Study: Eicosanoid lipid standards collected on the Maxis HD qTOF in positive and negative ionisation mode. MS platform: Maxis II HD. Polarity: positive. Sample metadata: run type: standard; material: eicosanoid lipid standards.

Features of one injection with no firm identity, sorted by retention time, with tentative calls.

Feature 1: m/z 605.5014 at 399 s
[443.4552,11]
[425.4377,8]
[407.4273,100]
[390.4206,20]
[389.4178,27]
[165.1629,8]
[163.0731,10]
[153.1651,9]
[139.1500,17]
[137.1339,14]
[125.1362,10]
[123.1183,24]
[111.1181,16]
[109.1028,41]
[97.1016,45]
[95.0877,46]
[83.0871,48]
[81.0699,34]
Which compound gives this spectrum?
[M+H]+ of C34H68O8; a weak lead is CC(O)CCCCCCCCCCCCCCCCCCCCCCCC(O)CCOC1OC(CO)C(O)C(O)C1O or something close to it. Class: Fatty Acyls.
Ranked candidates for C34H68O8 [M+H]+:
CC(O)CCCCCCCCCCCCCCCCCCCCCCCC(O)CCOC1OC(CO)C(O)C(O)C1O 0.60
CC(CCCCCCCCCCCCCCCCCCCCCCCC(O)CCO)OC1OC(CO)C(O)C(O)C1O (in silico) 0.03
not listed 0.37
Peak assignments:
81.0699: C6H9+
83.0871: C6H11+
95.0877: C7H11+
97.1016: C7H13+
109.1028: C8H13+
111.1181: C8H15+
123.1183: C9H15+
137.1339: C10H17+
139.1500: C10H19+
153.1651: C11H21+
407.4273: C28H55O+
425.4377: C28H57O2+

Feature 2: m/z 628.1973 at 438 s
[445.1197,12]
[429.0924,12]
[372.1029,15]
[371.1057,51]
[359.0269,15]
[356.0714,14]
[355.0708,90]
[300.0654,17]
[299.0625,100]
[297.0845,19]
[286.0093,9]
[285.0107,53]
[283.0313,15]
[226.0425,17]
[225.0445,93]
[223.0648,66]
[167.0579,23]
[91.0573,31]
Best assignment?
Likely siloxane background ion.

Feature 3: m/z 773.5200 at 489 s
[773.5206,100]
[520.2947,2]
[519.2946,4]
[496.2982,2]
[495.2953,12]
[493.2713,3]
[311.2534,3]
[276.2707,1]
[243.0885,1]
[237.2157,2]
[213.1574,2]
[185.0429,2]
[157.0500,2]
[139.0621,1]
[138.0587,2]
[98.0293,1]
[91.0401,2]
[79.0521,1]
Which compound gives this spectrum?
Unassigned.
